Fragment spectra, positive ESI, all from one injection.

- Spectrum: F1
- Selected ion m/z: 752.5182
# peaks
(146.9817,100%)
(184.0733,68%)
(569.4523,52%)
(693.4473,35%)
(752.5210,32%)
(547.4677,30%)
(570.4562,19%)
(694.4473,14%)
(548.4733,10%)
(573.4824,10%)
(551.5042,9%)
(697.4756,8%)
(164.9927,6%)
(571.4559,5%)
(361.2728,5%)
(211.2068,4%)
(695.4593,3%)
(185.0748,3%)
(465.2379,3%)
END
Tentative composition C42H75NO8P+. (p = 0.50). tR 8.8 min.
Annotated peaks: 164.9927 = C4H6O5P+ | 361.2728 = C23H37O3+ | 551.5042 = C35H67O4+ | 693.4473 = C39H66O8P+ loss of C3H9N | 694.4473 = C38H65NO8P+ loss of C4H10 | 697.4756 = C39H70O8P+ loss of C3H5N | 752.5210 = precursor

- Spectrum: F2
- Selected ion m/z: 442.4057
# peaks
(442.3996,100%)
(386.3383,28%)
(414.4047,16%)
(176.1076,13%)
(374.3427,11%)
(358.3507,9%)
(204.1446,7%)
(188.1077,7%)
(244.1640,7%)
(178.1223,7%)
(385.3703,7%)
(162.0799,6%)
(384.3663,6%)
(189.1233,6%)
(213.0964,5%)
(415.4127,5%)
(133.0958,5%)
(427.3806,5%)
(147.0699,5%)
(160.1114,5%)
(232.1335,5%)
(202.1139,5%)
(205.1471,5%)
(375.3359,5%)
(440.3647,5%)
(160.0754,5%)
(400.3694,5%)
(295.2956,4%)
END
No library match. Tentative formulas, best first: C30H52NO+ (score 0.35, explains 51%). Losses from the precursor: C5H8 to 374.3427. Small ions: 133.0958 C5H13N2O2+. tR 10.3 min.

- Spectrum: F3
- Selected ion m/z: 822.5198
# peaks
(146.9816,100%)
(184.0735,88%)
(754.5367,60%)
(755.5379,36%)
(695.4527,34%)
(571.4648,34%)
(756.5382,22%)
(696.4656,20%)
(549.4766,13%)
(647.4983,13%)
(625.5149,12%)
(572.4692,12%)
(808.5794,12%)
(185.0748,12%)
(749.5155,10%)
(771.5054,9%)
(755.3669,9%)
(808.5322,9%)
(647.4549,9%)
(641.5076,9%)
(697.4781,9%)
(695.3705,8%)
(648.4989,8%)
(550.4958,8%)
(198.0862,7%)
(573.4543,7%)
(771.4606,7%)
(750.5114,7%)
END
Composition C45H77NO10P+; not identified further. This scan alone may not settle the call. tR 11.1 min.

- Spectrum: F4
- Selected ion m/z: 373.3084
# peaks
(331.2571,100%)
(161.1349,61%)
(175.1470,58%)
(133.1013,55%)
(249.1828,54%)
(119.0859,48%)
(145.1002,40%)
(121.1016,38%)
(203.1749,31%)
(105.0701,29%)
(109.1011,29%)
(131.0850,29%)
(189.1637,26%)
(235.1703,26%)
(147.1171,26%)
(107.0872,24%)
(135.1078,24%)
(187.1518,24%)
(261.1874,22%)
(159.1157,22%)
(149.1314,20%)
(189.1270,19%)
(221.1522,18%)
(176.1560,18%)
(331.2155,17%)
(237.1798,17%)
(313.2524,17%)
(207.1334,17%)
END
Tentative composition C25H41O2+. (p = 0.77). tR 8.4 min.
Annotated peaks: 105.0701 = C8H9+ | 109.1011 = C8H13+ | 119.0859 = C9H11+ | 121.1016 = C9H13+ | 131.0850 = C10H11+ | 133.1013 = C10H13+ | 145.1002 = C11H13+ | 147.1171 = C11H15+ | 149.1314 = C11H17+ | 159.1157 = C12H15+ | 175.1470 = C13H19+ loss of C12H22O2 | 189.1270 = C13H17O+ loss of C12H24O | 189.1637 = C14H21+ loss of C11H20O2 | 221.1522 = C14H21O2+ loss of C11H20 | 235.1703 = C15H23O2+ loss of C10H18 | 249.1828 = C16H25O2+ loss of C9H16 | 261.1874 = C17H25O2+ loss of C8H16 | 313.2524 = C22H33O+ loss of C3H8O

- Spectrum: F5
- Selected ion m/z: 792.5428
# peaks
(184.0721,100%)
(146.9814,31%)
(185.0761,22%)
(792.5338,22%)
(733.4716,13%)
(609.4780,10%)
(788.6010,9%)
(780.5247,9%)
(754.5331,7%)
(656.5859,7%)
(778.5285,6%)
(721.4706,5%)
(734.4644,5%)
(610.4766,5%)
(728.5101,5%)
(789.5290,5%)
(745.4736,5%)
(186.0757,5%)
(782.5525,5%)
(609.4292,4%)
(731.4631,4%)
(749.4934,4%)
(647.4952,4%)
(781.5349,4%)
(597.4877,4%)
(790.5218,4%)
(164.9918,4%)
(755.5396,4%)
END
Tentative composition C45H79NO8P+. This scan alone may not settle the call. (p = 0.70). tR 11.2 min.
Annotated peaks: 733.4716 = C42H70O8P+ loss of C3H9N | 754.5331 = C42H77NO8P+ loss of C3H2

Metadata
Source given for the study: animalia
MS platform: maXis
Preparation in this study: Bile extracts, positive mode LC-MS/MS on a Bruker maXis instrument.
Material: bile
Method: positive mode LC-MS/MS, maXis
Dataset: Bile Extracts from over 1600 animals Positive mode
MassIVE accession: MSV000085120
